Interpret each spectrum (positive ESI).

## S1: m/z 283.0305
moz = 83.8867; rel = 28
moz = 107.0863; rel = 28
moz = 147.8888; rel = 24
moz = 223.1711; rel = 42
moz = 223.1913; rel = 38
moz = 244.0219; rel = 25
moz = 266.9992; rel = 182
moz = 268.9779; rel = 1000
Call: Likely inorganic or metal-containing ion. This scan alone may not settle the call. Elutes at 424 s.

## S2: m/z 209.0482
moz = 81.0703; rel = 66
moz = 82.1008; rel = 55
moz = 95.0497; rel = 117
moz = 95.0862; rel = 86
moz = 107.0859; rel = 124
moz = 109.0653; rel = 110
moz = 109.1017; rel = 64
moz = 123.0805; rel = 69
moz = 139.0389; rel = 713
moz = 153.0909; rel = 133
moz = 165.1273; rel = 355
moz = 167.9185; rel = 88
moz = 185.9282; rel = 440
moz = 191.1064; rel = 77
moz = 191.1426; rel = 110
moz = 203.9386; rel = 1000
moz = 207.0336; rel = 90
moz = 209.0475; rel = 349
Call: Likely inorganic or metal-containing ion. This scan alone may not settle the call. Elutes at 425 s.

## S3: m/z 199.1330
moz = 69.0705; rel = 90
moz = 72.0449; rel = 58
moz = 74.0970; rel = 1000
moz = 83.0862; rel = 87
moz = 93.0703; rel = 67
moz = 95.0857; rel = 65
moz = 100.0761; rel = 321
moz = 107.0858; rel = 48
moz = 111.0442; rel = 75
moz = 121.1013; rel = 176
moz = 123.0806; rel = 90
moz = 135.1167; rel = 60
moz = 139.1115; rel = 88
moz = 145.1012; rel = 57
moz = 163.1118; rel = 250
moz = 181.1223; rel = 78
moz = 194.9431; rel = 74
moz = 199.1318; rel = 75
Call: Likely formula C11H18O3 ([M+H]+, ion C11H19O3+). Some main peaks are unassigned, so the spectrum may be mixed. Elutes at 426 s.

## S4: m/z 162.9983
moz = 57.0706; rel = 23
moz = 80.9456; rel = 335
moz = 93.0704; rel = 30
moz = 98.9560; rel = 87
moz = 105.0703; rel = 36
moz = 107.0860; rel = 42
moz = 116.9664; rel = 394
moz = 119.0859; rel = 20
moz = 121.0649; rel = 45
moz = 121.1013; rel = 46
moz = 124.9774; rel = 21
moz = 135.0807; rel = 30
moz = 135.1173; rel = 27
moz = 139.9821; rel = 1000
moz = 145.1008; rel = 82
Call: Likely inorganic or metal-containing ion. Elutes at 420 s.

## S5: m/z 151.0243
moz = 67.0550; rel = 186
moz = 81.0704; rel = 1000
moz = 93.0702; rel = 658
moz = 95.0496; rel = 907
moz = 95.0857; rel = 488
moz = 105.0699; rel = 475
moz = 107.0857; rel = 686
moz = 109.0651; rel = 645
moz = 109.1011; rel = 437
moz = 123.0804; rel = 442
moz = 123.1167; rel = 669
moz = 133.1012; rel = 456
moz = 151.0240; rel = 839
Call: Tentative composition C4H7O6+. May be an in-source fragment. Some main peaks are unassigned, so the spectrum may be mixed. Elutes at 424 s.

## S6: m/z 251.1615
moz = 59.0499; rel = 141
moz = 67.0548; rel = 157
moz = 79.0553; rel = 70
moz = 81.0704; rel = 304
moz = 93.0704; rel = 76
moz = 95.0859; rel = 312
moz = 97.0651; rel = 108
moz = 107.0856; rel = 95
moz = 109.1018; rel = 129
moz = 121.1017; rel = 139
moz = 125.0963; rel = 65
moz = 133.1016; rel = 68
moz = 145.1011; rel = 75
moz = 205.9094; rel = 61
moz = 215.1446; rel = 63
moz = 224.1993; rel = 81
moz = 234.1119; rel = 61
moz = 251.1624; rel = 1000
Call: Small ions: 125.0963 C8H13O+, 109.1018 C8H13+, 97.0651 C6H9O+, 95.0859 C7H11+, 81.0704 C6H9+, 67.0548 C5H7+. Elutes at 422 s.

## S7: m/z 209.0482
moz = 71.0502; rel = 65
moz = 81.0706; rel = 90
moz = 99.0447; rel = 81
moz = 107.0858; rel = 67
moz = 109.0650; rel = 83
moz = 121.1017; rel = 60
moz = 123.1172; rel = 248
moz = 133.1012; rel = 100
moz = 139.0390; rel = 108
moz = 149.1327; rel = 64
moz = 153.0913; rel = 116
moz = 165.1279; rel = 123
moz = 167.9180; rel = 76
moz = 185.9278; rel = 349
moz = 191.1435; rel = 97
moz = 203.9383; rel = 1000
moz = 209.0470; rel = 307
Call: Likely inorganic or metal-containing ion. Elutes at 419 s.

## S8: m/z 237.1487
moz = 55.9352; rel = 69
moz = 99.0443; rel = 71; label = C5H7O2+
moz = 107.0856; rel = 80; label = C8H11+
moz = 109.0652; rel = 71; label = C7H9O+
moz = 121.0652; rel = 76; label = C8H9O+
moz = 135.0806; rel = 72; label = C9H11O+
moz = 137.0596; rel = 114; label = C8H9O2+
moz = 159.1170; rel = 412; label = C12H15+
moz = 161.0955; rel = 73
moz = 163.0759; rel = 151; label = C10H11O2+
moz = 177.1272; rel = 146; label = C12H17O+
moz = 181.0860; rel = 249; label = C10H13O3+
moz = 183.9120; rel = 105
moz = 201.9223; rel = 73
moz = 203.9383; rel = 78
moz = 213.9225; rel = 178
moz = 219.1372; rel = 193
moz = 237.1482; rel = 1000; label = C14H21O3+ (precursor)
Call: Likely formula C14H20O3 ([M+H]+, ion C14H21O3+). Elutes at 428 s.

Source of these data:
Species: Synechococcus elongatus PCC 6301
Acquired on: Q Exactive HF
Sample: extract: solid-phase extraction of supernatant; method: C18 reverse phase, positive ESI, Q Exactive HF; material: culture supernatant (SPE)
Project: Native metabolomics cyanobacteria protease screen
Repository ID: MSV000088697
